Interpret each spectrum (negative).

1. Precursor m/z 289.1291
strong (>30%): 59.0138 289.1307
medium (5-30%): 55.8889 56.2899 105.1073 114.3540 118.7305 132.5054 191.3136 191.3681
The ion is C13H21O7-. A better scan would help confirm this. (p = 0.95). tR 200 s. Collision energy 30.
Peak formulas, by exact mass: 289.1307 = C13H21O7- precursor | 59.0138 = C2H3O2-

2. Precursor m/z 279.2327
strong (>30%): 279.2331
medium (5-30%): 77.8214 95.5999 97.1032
The ion is C18H31O2-. A better scan would help confirm this. tR 203 s. Collision energy 30.

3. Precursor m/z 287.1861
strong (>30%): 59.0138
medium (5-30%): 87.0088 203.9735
Ion formula probably C15H27O5-. A better scan would help confirm this. (p = 0.79) The spectrum may be mixed. tR 202 s. Collision energy 30.
Peak formulas, by exact mass: 87.0088 = C3H3O3- | 59.0138 = C2H3O2-

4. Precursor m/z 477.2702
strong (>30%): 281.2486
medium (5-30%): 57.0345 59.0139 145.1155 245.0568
Ion formula probably C23H41O10-. Another ion of the same compound would help confirm this. (p = 0.66) The spectrum may be mixed. tR 201 s. Collision energy 30.
Peak formulas, by exact mass: 281.2486 = C18H33O2- | 59.0139 = C2H3O2- | 57.0345 = C3H5O-

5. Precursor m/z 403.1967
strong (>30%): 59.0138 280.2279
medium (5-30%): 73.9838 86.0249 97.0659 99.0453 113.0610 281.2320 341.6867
Ion formula probably C19H31O9-. A better scan would help confirm this. (p = 0.88) The spectrum may be mixed. tR 200 s. Collision energy 30.
Peak formulas, by exact mass: 113.0610 = C6H9O2- | 99.0453 = C5H7O2- | 97.0659 = C6H9O- | 59.0138 = C2H3O2-

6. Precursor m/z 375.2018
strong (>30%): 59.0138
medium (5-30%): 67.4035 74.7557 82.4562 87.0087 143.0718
The ion is C18H31O8-. (p = 0.98) The spectrum may be mixed. tR 201 s. Collision energy 30.
Peak formulas, by exact mass: 143.0718 = C7H11O3- | 87.0087 = C3H3O3- | 59.0138 = C2H3O2-

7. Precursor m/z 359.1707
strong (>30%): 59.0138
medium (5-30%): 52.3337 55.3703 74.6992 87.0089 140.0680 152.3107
Ion formula probably C17H27O8-. (p = 0.84). tR 200 s. Collision energy 30.
Peak formulas, by exact mass: 87.0089 = C3H3O3- | 59.0138 = C2H3O2-

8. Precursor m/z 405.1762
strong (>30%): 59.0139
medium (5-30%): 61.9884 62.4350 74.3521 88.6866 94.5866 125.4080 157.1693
Ion formula probably C18H29O10-. Much of the strong signal is not assigned to this ion. The spectrum may be mixed. tR 202 s. Collision energy 30.

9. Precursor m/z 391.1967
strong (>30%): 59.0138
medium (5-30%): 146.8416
The ion is C18H31O9-. A better scan would help confirm this. (p = 0.91) The spectrum may be mixed. tR 200 s. Collision energy 30.
Peak formulas, by exact mass: 59.0138 = C2H3O2-

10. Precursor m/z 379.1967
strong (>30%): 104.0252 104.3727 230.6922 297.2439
Ion formula probably C17H31O9-. A better scan would help confirm this. Much of the strong signal is not assigned to this ion. tR 202 s. Collision energy 30.

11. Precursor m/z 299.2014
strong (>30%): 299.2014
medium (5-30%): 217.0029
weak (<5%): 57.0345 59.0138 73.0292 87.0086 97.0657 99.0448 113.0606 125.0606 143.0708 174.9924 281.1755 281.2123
Formula: undetermined. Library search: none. tR 201 s. Collision energy 30.

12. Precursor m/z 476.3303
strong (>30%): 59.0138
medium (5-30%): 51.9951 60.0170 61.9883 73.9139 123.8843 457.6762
Ion formula probably C25H47O8-. The selected precursor is its M+1 isotope peak. (p = 0.82). tR 203 s. Collision energy 30.

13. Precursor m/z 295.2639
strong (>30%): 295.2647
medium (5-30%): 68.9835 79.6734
The ion is C19H35O2-. May be an in-source fragment. The spectrum may be mixed. tR 203 s. Collision energy 30.

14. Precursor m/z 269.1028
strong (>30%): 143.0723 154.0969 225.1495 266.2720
Ion formula probably C13H17O6-. Another ion of the same compound would help confirm this. The spectrum may be mixed. tR 202 s. Collision energy 30.

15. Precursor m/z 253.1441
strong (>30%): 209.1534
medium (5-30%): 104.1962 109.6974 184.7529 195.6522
The ion is C14H21O4-. A better scan would help confirm this. The spectrum may be mixed. tR 201 s. Collision energy 30.

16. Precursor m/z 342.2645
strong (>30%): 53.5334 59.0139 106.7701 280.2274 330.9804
The ion is C19H36NO4-. (p = 0.98). tR 200 s. Collision energy 30.
Peak formulas, by exact mass: 280.2274 = C17H30NO2- (loss of C2H6O2) | 59.0139 = C2H3O2-

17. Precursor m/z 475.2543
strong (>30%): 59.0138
The ion is C23H39O10-. A better scan would help confirm this. (p = 0.94) The spectrum may be mixed. tR 203 s. Collision energy 30.
Peak formulas, by exact mass: 59.0138 = C2H3O2-

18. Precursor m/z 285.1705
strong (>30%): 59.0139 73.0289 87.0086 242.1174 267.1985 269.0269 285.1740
Ion formula probably C15H25O5-. (p = 0.62) The spectrum may be mixed. tR 204 s. Collision energy 30.
Peak formulas, by exact mass: 285.1740 = C15H25O5- precursor | 87.0086 = C3H3O3- | 73.0289 = C3H5O2- | 59.0139 = C2H3O2-

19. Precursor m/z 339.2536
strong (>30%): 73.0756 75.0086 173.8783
The ion is C20H35O4-. The spectrum may be mixed. tR 202 s. Collision energy 30.

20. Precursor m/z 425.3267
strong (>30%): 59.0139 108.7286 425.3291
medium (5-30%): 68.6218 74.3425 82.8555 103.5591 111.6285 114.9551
Ion formula probably C25H45O5-. Much of the strong signal is not assigned to this ion. The spectrum may be mixed. tR 202 s. Collision energy 30.

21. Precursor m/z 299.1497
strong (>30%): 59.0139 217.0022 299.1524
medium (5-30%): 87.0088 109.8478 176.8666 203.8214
The ion is C15H23O6-. Another ion of the same compound would help confirm this. The spectrum may be mixed. tR 203 s. Collision energy 30.

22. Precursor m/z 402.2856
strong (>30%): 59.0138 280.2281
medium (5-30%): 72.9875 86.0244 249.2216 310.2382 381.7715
The ion is C21H40NO6-. A better scan would help confirm this. (p = 0.93). tR 201 s. Collision energy 30.
Peak formulas, by exact mass: 310.2382 = C18H32NO3- (loss of C3H8O3) | 280.2281 = C17H30NO2- | 249.2216 = C17H29O- | 86.0244 = C3H4NO2- | 59.0138 = C2H3O2-

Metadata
Organism or sample type: Caenorhabditis elegans
MS platform: Thermo Orbitrap ID-X Tribrid
Preparation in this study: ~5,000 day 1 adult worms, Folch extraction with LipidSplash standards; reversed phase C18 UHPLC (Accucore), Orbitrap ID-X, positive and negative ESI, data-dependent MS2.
Time: day 1 adult
Material: whole worms (day 1 adults)
Method: negative mode lipidomics, C18
Genotype: wild type
Medium: NGM plates with OP50, 51 mM NaCl
Study: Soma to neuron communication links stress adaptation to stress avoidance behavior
